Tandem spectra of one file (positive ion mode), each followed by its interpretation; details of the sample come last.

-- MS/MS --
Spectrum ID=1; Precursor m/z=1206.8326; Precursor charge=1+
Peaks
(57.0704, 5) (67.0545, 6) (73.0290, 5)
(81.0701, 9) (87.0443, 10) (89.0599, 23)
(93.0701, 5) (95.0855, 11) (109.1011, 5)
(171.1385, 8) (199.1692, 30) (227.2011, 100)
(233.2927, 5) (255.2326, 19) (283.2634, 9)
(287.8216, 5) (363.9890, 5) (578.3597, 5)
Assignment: By mass alone: 171.1385 C10H19O2+, 95.0855 C7H11+, 89.0599 C4H9O2+, 87.0443 C4H7O2+, 81.0701 C6H9+, 67.0545 C5H7+, 57.0704 C4H9+. No formula scored well. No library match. RT 558 s.

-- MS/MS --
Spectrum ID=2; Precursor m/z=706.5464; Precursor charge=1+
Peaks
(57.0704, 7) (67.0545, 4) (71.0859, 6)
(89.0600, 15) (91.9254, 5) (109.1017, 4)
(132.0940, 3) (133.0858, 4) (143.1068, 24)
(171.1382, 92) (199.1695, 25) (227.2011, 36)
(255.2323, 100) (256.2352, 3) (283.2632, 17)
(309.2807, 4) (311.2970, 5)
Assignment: Ion formula probably C38H76NO10+. Another ion of the same compound would help confirm this. Confidence 0.56. RT 561 s.
Assigned peaks: 57.0704 C4H9+; 71.0859 C5H11+; 143.1068 C8H15O2+; 171.1382 C10H19O2+; 199.1695 C12H23O2+; 227.2011 C14H27O2+; 255.2323 C16H31O2+; 283.2632 C18H35O2+

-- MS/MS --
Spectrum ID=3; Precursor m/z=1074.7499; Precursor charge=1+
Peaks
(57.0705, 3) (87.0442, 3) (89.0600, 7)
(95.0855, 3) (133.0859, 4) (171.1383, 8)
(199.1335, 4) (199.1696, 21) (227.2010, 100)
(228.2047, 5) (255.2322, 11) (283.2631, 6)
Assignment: By mass alone: 171.1383 C10H19O2+, 89.0600 C4H9O2+. No formula scored well. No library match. RT 562 s.

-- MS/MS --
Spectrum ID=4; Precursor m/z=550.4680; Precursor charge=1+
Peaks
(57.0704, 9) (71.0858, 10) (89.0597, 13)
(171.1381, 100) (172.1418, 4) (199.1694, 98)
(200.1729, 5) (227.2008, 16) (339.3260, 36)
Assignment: Ion formula probably C30H64NO7+. Another ion of the same compound would help confirm this. Confidence 0.57. RT 562 s.
Assigned peaks: 57.0704 C4H9+; 71.0858 C5H11+; 171.1381 C10H19O2+; 199.1694 C12H23O2+; 227.2008 C14H27O2+

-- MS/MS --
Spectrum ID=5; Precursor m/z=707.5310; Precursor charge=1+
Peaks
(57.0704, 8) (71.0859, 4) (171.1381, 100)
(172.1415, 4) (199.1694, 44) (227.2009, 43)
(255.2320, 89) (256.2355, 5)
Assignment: Ion formula probably C38H75O11+. Confidence 0.54. RT 558 s.
Ranked candidates for C38H74O11 [M+H]+: 0.14 CCCCCCCCCCCCCC(=O)OCCOCCOCCOCCOCCOCCOCCOCCOC(=O)CCCCCCC (in silico); 0.86 something else
Assigned peaks: 57.0704 C4H9+; 171.1381 C10H19O2+; 199.1694 C12H23O2+; 227.2009 C14H27O2+; 255.2320 C16H31O2+

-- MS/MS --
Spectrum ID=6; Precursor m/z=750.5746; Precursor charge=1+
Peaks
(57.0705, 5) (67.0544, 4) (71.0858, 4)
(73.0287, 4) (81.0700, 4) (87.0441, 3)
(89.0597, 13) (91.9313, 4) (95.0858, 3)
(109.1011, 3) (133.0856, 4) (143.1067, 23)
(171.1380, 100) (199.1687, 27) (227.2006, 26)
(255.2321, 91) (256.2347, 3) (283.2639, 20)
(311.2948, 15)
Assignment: By mass alone: 171.1380 C10H19O2+, 143.1067 C8H15O2+, 89.0597 C4H9O2+, 57.0705 C4H9+. No formula scored well. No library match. RT 559 s.

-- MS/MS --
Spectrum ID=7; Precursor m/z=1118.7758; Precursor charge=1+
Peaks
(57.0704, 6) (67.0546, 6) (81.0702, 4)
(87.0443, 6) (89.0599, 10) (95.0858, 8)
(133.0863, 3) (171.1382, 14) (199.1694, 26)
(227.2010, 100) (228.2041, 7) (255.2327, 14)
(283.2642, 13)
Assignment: By mass alone: 171.1382 C10H19O2+, 95.0858 C7H11+, 89.0599 C4H9O2+, 87.0443 C4H7O2+, 67.0546 C5H7+, 57.0704 C4H9+. No formula scored well. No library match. RT 561 s.

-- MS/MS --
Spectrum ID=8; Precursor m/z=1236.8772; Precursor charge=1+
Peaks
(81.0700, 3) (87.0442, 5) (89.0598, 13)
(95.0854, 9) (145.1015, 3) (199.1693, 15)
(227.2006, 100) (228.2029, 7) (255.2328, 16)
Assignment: By mass alone: 95.0854 C7H11+, 89.0598 C4H9O2+. No formula scored well. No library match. RT 560 s.

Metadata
Sample origin: Homo sapiens
MS platform: Q Exactive
Sample: material: feces; swab type: S1; extract: 90% ethanol; method: C18 RP-UHPLC Q Exactive positive
Dataset: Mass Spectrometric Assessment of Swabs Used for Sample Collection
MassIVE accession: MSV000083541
